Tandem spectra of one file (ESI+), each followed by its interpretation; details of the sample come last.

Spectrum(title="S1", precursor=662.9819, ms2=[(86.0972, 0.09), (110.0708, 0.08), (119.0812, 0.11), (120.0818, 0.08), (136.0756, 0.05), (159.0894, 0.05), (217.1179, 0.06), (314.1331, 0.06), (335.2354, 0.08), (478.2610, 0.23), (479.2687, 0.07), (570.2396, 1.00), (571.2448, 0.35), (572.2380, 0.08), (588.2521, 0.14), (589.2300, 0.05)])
By mass alone: 119.0812 C4H11N2O2+, 110.0708 C5H8N3+, 86.0972 C5H12N+. No formula scored well. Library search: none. RT 4.1 min.

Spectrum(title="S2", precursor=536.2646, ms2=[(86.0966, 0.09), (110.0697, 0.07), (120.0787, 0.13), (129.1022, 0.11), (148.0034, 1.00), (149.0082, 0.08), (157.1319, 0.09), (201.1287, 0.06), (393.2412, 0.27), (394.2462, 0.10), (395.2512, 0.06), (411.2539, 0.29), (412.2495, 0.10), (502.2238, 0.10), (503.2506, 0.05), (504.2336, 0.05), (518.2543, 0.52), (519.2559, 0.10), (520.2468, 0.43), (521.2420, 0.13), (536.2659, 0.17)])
Precursor loses H2O to 518.2543. Fragments: 518.2543 C26H41NNaO6S+, 411.2539 C21H40NaO4S+, 201.1287 C14H17O+, 86.0966 C5H12N+. Tentatively CC(CCC(=O)NCCS(=O)(=O)O)C1CCC2C3C(O)CC4CC(O)CCC4(C)C3CC(=O)C12C or a related isomer (C26H43NO7S, [M+Na]+). Class: Steroids and steroid derivatives. RT 4.2 min.

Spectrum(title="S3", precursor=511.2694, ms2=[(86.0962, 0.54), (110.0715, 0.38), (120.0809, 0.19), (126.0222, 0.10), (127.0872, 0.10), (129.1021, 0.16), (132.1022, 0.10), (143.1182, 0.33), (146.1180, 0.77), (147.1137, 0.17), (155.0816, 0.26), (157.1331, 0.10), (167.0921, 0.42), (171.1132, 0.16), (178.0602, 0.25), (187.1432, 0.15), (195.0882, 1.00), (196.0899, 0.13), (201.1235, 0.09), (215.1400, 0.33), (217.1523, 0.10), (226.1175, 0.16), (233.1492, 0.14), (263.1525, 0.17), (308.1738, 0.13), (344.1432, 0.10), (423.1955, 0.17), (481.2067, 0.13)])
By mass alone: 146.1180 C7H16NO2+, 143.1182 C7H15N2O+, 86.0962 C5H12N+. Possible markers: 86.0962 (leucine or isoleucine immonium). No formula scored well. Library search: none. RT 3.9 min.

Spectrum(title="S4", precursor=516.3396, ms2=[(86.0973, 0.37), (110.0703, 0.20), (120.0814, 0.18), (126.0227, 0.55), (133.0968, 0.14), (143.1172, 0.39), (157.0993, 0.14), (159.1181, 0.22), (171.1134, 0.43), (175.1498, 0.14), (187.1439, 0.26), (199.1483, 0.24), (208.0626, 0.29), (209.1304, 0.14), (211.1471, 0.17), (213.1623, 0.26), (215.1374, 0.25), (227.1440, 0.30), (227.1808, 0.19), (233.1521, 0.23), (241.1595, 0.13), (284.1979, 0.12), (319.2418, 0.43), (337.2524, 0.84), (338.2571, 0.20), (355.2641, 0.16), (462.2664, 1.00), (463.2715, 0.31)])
Likely formula C24H45N5O7 ([M+H]+, ion C24H46N5O7+). Class: Carboxylic acids and derivatives. This scan alone may not settle the call. RT 3.9 min.

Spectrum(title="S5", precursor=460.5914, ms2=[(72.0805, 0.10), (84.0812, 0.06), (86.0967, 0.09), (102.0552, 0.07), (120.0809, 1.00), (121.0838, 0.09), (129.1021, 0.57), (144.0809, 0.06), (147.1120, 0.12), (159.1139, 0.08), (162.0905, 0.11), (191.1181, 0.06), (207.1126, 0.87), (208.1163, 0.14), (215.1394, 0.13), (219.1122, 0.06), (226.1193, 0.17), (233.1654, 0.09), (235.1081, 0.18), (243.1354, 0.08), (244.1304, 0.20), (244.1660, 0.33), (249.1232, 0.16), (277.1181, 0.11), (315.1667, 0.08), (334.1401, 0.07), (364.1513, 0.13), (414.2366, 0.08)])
By mass alone: 102.0552 C4H8NO2+, 86.0967 C5H12N+, 72.0805 C4H10N+. No formula scored well. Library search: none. RT 3.9 min.

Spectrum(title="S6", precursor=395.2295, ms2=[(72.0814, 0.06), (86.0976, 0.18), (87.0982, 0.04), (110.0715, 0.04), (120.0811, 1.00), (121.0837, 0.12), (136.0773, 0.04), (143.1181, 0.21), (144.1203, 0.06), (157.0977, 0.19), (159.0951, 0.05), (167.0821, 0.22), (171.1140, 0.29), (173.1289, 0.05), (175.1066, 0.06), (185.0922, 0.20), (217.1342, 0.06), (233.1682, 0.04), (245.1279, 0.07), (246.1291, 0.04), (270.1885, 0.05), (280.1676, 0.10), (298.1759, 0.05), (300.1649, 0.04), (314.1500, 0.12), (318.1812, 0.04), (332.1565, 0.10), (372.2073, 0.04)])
By mass alone: 72.0814 C4H10N+. Formula candidates: C19H31N4O5+ 0.10. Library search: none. RT 3.9 min.

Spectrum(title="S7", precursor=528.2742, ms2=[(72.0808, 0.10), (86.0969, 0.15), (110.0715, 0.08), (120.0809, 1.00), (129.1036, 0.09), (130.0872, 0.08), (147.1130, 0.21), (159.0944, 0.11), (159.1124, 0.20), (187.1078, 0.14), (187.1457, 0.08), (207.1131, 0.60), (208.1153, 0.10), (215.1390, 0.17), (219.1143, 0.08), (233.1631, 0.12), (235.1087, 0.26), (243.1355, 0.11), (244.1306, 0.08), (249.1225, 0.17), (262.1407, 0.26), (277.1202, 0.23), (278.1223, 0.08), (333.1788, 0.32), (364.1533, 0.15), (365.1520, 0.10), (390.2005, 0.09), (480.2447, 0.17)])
By mass alone: 147.1130 C6H15N2O2+, 86.0969 C5H12N+, 72.0808 C4H10N+. No formula scored well. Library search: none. RT 3.8 min.

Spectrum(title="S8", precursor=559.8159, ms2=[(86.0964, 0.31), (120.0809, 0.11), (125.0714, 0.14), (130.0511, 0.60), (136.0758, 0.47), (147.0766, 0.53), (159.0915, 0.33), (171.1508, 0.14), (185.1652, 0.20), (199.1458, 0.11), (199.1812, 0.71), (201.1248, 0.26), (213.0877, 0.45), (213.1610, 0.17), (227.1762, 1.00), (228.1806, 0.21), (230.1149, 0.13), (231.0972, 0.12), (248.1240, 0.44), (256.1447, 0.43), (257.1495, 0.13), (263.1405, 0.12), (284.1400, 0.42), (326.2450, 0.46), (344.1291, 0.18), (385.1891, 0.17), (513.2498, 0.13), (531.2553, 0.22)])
By mass alone: 159.0915 C10H11N2+, 147.0766 C5H11N2O3+, 86.0964 C5H12N+. Possible markers: 159.0915 (tryptophan immonium), 86.0964 (leucine or isoleucine immonium). No formula scored well. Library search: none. RT 4.2 min.

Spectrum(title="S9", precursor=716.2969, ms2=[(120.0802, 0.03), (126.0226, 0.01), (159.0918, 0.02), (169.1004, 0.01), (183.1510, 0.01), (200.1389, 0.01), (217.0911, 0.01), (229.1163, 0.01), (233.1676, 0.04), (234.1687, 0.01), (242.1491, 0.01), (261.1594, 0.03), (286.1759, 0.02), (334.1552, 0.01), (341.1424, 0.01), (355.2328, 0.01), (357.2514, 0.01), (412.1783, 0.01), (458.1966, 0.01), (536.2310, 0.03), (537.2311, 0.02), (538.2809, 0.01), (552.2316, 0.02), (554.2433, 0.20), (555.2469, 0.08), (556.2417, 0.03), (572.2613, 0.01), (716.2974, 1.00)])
Precursor loses C6H10O5 to 554.2433, C6H12O6 to 536.2310. By mass alone: 159.0918 C10H11N2+. No formula scored well. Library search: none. RT 4.2 min.

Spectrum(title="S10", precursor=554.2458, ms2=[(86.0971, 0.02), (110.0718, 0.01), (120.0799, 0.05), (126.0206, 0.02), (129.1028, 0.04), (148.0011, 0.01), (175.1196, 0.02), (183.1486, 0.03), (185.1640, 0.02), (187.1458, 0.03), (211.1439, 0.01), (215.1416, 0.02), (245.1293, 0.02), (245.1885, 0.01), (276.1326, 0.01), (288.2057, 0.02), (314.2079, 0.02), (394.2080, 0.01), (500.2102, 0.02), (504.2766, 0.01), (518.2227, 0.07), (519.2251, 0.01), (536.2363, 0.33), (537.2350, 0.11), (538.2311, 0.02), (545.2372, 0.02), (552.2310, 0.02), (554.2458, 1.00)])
Precursor loses H2O to 536.2363, 2 H2O to 518.2227. By mass alone: 86.0971 C5H12N+. No formula scored well. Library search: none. RT 4.0 min.

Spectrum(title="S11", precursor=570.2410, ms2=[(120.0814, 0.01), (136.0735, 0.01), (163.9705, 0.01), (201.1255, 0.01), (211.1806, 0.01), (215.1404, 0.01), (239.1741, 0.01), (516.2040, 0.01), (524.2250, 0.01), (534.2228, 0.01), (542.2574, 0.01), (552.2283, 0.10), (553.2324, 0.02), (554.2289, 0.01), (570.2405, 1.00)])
Precursor loses H2O to 552.2283. No formula scored well. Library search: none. RT 4.1 min.

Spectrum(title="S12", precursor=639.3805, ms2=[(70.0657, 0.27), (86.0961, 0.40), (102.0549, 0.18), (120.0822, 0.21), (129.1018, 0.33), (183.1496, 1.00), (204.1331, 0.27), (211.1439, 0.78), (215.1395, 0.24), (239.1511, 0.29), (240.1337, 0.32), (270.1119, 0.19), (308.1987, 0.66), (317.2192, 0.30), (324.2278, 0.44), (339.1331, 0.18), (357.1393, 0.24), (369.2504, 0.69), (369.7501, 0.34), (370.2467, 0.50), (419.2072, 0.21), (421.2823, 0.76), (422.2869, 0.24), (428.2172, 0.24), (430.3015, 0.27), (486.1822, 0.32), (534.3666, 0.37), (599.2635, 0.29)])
By mass alone: 102.0549 C4H8NO2+, 86.0961 C5H12N+, 70.0657 C4H8N+. Possible markers: 86.0961 (leucine or isoleucine immonium), 70.0657 (proline immonium). No formula scored well. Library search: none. RT 4.2 min.

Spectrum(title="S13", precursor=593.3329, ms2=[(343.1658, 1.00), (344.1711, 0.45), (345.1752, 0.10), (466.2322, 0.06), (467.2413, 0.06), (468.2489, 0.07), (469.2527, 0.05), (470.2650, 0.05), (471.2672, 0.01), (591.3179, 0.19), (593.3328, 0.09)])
Likely formula C33H44N4O6 ([M+H]+, ion C33H45N4O6+). RT 4.2 min.
Candidates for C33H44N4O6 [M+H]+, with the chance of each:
  CCC1=C(C)C(=O)NC1CC1=NC(=Cc2[nH]c(CC3NC(=O)C(CC)C3C)c(C)c2CCC(=O)O)C(CCC(=O)O)=C1C (in silico) (0.12)
  CCC=C(C)C(Cc1[nH]c(C=C2N=C(CC3NC(=O)C(C)=C3CC)C(C)=C2CCC(=O)O)c(CCC(=O)O)c1C)NC=O (0.04)
  something else (0.84)

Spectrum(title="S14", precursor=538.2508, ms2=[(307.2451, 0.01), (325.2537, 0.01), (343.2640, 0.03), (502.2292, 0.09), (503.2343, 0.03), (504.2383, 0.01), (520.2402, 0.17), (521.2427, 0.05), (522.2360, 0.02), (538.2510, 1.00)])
Precursor loses H2O to 520.2402, 2 H2O to 502.2292. No formula scored well. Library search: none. RT 4.9 min.

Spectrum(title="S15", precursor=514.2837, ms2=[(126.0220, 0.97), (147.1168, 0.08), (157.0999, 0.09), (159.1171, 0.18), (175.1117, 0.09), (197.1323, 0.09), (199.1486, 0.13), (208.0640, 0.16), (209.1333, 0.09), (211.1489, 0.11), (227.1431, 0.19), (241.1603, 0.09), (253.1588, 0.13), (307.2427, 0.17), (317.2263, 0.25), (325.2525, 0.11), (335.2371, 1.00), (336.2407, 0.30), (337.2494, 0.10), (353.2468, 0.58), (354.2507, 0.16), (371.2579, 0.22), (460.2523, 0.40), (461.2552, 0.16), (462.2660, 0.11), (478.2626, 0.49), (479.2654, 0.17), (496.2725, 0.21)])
Precursor loses H2O to 496.2725, 2 H2O to 478.2626, 3 H2O to 460.2523. Tentatively 7-oxo-taurodeoxycholate, CC(CCC(=O)NCCS(=O)(=O)O)C1CCC2C3C(=O)CC4CC(O)CCC4(C)C3CC(O)C12C (C26H43NO7S, [M+H]+). Class: Steroids and steroid derivatives. RT 4.1 min.
Candidates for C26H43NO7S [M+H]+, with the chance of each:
  7-oxo-taurodeoxycholate, CC(CCC(=O)NCCS(=O)(=O)O)C1CCC2C3C(=O)CC4CC(O)CCC4(C)C3CC(O)C12C (0.69)
  something else (0.31)

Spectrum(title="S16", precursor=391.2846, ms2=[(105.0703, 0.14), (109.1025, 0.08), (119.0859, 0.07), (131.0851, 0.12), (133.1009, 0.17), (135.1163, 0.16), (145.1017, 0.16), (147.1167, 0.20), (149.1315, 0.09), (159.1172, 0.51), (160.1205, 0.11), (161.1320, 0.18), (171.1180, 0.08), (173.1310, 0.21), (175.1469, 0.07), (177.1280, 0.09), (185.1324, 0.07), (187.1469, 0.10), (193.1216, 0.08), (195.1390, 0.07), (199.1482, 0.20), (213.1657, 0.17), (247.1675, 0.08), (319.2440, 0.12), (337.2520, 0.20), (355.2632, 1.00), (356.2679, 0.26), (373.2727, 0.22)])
Precursor loses H2O to 373.2727, 2 H2O to 355.2632, 3 H2O to 337.2520. Peaks explained: 355.2632 C24H35O2+, 159.1172 C12H15+. [M+H-H2O]+ of C24H40O5; probably cholic acid, CC(CCC(=O)O)C1CCC2C3C(O)CC4CC(O)CCC4(C)C3CC(O)C12C or a near isomer. Class: Steroids and steroid derivatives. RT 4.9 min.
Candidates, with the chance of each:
  cholic acid, CC(CCC(=O)O)C1CCC2C3C(O)CC4CC(O)CCC4(C)C3CC(O)C12C as [M+H-H2O]+ (0.35)
  CC(CCC(=O)O)C1CCC2C3CCC4CC(O)CCC4(C)C34OC4CC12C as [M+H]+ (0.04)
  3beta-Hydroxy-11-oxo-5beta-cholan-24-oic Acid, CC(CCC(=O)O)C1CCC2C3CCC4CC(O)CCC4(C)C3C(=O)CC12C as [M+H]+ (0.04)
  CC(CCC(=O)O)C1CCC2C3C(O)CC4CC(O)CCC4(C)C3C(O)CC12C as [M+H-H2O]+ (0.04)
  3alpha,12alpha,15alpha-Trihydroxy-5beta-cholan-24-oic Acid, CC(CCC(=O)O)C1CC(O)C2C3CCC4CC(O)CCC4(C)C3CC(O)C12C as [M+H-H2O]+ (0.04)
  something else (0.49)

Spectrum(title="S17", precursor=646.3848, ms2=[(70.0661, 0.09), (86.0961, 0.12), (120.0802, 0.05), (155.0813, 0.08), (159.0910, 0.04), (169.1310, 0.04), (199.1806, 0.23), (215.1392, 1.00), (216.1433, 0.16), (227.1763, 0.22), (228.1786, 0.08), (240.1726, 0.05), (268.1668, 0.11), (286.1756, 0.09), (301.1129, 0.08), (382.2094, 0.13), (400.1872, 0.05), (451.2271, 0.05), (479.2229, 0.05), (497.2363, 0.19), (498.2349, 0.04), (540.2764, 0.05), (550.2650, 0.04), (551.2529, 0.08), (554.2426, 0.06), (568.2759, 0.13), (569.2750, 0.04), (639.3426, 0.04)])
By mass alone: 86.0961 C5H12N+, 70.0661 C4H8N+. No formula scored well. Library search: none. RT 4.2 min.

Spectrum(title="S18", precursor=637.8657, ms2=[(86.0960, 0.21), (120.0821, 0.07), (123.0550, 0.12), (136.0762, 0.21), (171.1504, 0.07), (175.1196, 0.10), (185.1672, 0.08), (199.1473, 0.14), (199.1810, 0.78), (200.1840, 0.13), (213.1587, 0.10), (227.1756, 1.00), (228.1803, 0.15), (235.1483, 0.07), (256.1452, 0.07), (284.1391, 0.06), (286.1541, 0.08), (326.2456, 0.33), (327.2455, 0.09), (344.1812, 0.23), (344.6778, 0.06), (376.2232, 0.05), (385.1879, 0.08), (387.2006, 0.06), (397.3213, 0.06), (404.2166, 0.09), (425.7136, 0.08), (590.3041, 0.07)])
By mass alone: 136.0762 C8H10NO+, 86.0960 C5H12N+. Possible markers: 136.0762 (tyrosine immonium), 86.0960 (leucine or isoleucine immonium). No formula scored well. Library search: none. RT 4.0 min.

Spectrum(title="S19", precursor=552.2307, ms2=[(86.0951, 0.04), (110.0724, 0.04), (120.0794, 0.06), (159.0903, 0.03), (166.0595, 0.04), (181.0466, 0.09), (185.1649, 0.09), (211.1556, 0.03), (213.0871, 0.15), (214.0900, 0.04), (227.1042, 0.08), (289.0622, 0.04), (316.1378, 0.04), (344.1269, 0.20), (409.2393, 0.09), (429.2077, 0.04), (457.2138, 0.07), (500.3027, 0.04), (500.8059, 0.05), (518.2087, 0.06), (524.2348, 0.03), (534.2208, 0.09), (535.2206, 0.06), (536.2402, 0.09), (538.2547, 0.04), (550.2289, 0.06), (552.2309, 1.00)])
Precursor loses H2O to 534.2208, CO to 524.2348. Formula candidates: C27H33F3N3O6+ 0.18; C27H35N3NaO8+ 0.09. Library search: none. RT 4.2 min.

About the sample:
Sample origin: Mus musculus
Instrument: impact
Method: C18 RP-UHPLC, Bruker Maxis Impact, positive mode LC-MS/MS
Accession: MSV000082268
